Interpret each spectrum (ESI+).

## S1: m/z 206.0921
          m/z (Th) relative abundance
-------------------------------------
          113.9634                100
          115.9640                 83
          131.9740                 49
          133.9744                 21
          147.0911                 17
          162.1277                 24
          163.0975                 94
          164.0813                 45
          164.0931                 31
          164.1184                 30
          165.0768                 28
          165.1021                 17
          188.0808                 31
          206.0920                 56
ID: Tentative composition C10H12N3O2+. Retention 5.7 min.

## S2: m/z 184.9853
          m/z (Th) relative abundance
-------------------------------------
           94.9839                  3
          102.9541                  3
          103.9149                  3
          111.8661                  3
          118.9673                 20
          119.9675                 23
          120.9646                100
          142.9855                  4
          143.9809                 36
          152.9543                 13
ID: Reads as inorganic or metal-containing ion. Retention 5.0 min.

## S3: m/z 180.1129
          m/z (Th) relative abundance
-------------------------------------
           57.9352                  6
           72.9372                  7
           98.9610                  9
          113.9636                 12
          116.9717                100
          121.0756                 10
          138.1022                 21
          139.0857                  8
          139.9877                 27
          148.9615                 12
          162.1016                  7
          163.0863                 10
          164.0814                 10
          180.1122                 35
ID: Tentative composition C9H14N3O+. A better scan would help confirm this. Some main peaks are unassigned, so the spectrum may be mixed. Retention 5.7 min.

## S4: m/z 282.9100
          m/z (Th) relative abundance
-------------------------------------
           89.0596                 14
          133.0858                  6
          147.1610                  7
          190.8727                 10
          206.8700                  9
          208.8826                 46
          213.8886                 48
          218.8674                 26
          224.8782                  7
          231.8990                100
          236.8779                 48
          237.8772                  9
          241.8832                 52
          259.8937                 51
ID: Reads as inorganic or metal-containing ion. Retention 5.8 min.

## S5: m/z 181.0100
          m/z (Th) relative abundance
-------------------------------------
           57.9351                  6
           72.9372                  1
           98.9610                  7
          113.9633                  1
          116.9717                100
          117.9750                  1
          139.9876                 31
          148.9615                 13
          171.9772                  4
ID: Reads as inorganic or metal-containing ion. Retention 5.0 min.

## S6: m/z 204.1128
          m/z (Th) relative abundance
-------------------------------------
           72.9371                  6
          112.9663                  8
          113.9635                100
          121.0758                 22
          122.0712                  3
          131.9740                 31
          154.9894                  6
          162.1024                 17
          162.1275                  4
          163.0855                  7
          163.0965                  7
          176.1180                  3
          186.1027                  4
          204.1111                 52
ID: Precursor loses C2H2O to 162.1024. No formula scored well. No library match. Retention 5.8 min.

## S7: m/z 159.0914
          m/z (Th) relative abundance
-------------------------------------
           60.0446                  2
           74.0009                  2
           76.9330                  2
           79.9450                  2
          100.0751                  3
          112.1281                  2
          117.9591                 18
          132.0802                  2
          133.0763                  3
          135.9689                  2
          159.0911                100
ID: Ion formula C10H11N2+; adduct and structure open. This ion alone may not settle the call. Retention 5.8 min.

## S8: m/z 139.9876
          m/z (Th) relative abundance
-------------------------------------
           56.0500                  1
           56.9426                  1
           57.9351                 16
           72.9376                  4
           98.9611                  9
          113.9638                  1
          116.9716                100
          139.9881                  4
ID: Reads as inorganic or metal-containing ion. Retention 4.6 min.

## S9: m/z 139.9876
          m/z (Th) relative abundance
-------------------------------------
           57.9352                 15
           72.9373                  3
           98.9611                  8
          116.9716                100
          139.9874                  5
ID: Reads as inorganic or metal-containing ion. Retention 5.0 min.

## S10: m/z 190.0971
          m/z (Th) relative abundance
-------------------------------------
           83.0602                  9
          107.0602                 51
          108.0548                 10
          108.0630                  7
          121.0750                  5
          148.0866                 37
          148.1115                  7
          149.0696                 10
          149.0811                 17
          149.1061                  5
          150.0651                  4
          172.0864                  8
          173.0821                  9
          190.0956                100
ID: Precursor loses H2O to 172.0864, C2H2O to 148.0866. No formula scored well. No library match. Retention 5.7 min.

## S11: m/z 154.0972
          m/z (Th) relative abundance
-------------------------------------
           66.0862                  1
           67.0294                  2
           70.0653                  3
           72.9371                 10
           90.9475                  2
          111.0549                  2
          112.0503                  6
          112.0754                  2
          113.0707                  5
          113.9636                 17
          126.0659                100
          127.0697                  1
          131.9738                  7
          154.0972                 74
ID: Ion C7H12N3O+, likely [M+H]+ of C7H11N3O; structure open. Retention 5.7 min.
Structure candidates for C7H11N3O [M+H]+, most likely first: 4-ethoxy-6-methylpyrimidin-2-amine, CCOc1cc(C)nc(N)n1, p=0.12; none of these, p=0.88
Fragment ions: 154.0972 precursor; 126.0659 C5H8N3O+; 113.0707 C5H9N2O+; 112.0503 C4H6N3O+

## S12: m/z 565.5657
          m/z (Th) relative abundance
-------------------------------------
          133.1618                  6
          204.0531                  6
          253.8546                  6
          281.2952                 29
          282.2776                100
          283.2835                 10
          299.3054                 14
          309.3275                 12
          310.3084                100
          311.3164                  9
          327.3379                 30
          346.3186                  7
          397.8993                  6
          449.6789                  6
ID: Tentative composition C36H73N2O2+. The call may need more than this one scan. Retention 5.3 min.

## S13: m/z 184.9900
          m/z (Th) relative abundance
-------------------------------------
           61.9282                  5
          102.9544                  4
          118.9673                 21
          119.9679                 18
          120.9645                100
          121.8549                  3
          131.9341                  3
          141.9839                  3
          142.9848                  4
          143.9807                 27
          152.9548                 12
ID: Reads as inorganic or metal-containing ion. Retention 5.7 min.

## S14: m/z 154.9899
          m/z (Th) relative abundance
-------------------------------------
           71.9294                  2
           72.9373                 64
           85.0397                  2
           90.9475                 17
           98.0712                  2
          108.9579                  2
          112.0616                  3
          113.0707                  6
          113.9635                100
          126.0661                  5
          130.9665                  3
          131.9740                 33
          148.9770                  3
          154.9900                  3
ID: Reads as inorganic or metal-containing ion. Retention 5.8 min.

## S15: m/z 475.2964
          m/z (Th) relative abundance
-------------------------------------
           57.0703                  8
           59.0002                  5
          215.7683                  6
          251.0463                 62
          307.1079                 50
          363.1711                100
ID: Tentatively bis(2,4-ditert-butylphenyl) hydrogen phosphate, CC(C)(C)c1ccc(OP(=O)(O)Oc2ccc(C(C)(C)C)cc2C(C)(C)C)c(C(C)(C)C)c1 (C28H43O4P, [M+H]+). Class: Organic phosphoric acids and derivatives. Retention 4.7 min.
Structure candidates for C28H43O4P [M+H]+, most likely first: bis(2,4-ditert-butylphenyl) hydrogen phosphate, CC(C)(C)c1ccc(OP(=O)(O)Oc2ccc(C(C)(C)C)cc2C(C)(C)C)c(C(C)(C)C)c1, p=0.58; none of these, p=0.42
Fragment ions: 363.1711 C20H28O4P+; 307.1079 C16H20O4P+; 251.0463 C12H12O4P+; 57.0703 C4H9+

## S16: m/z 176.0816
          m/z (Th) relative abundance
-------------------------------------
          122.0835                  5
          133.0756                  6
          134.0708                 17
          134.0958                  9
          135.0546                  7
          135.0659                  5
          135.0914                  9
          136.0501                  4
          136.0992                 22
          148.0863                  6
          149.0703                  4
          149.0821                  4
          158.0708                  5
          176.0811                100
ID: Ion formula C9H10N3O+; adduct and structure open. Retention 5.7 min.
Fragment ions: 176.0811 precursor; 158.0708 C9H8N3+; 149.0703 C8H9N2O+; 148.0863 C8H10N3+; 136.0501 C6H6N3O+; 135.0546 C7H7N2O+; 134.0708 C7H8N3+; 133.0756 C8H9N2+; 122.0835 C7H10N2+•

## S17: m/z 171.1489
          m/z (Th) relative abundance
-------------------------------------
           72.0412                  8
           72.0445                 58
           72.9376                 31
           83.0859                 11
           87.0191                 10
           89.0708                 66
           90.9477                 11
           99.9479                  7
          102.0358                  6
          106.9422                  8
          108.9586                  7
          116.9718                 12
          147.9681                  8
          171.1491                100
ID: Ion C9H19N2O+, likely [M+H]+ of C9H18N2O; structure open. Retention 4.6 min.
Fragment ions: 171.1491 precursor; 89.0708 C3H9N2O+; 83.0859 C6H11+; 72.0445 C3H6NO+

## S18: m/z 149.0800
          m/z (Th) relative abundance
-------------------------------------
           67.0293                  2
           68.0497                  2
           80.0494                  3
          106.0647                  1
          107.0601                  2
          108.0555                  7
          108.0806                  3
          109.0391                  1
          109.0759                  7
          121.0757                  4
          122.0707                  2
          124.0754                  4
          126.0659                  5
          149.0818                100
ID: No formula scored well. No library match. Retention 5.7 min.

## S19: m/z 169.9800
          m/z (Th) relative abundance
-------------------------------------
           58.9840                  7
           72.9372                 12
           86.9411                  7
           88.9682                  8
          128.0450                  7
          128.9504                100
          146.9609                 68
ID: Reads as inorganic or metal-containing ion. Retention 5.4 min.

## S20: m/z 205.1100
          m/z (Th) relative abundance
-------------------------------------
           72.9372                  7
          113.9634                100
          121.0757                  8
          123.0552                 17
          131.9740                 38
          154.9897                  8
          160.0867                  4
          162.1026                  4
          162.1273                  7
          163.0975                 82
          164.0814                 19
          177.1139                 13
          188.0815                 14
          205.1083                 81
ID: No formula scored well. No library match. Retention 5.7 min.

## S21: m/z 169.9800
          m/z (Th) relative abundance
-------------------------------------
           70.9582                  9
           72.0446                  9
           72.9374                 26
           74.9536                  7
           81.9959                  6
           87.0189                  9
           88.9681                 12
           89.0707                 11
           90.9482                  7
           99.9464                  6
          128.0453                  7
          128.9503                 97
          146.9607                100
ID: Reads as inorganic or metal-containing ion. Retention 4.7 min.

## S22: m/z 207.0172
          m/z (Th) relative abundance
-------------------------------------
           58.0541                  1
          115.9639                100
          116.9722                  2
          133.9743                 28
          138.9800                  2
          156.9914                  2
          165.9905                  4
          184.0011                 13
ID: Reads as inorganic or metal-containing ion. Retention 4.8 min.

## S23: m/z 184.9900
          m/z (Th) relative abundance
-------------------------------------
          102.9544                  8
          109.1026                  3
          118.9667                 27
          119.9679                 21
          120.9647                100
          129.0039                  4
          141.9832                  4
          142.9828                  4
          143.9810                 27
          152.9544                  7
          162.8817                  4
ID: Reads as inorganic or metal-containing ion. Retention 5.3 min.

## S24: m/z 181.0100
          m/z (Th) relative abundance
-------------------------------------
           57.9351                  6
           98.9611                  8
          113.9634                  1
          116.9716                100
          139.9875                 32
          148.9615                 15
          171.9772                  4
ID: Reads as inorganic or metal-containing ion. Retention 4.7 min.

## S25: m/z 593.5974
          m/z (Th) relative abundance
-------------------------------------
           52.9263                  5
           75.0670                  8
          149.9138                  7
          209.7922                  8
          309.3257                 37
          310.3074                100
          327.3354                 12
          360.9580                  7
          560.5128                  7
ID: Tentative composition C38H77N2O2+. The call may need more than this one scan. Retention 5.6 min.

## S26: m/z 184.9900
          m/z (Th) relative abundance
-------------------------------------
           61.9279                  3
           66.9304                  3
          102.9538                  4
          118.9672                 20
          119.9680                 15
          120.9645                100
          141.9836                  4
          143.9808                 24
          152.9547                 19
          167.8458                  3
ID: Reads as inorganic or metal-containing ion. Retention 4.5 min.

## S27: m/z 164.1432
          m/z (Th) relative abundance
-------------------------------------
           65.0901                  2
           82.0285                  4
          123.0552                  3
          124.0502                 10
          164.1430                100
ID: Tentative composition C11H18N+. Retention 5.7 min.

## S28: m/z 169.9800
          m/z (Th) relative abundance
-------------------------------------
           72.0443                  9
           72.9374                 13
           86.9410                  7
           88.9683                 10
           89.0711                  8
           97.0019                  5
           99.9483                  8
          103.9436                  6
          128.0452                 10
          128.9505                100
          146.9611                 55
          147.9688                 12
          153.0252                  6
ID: Reads as inorganic or metal-containing ion. Retention 5.0 min.

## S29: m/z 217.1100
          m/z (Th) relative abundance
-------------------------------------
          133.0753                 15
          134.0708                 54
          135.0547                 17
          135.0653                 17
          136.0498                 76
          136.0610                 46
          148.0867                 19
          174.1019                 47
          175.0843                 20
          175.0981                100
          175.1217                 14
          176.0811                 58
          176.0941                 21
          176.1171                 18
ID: No formula scored well. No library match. Retention 5.7 min.

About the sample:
Acquired on: Q Exactive
Run type: blank
Method: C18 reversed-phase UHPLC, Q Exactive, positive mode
Study: SEED - Rat Cecum
MassIVE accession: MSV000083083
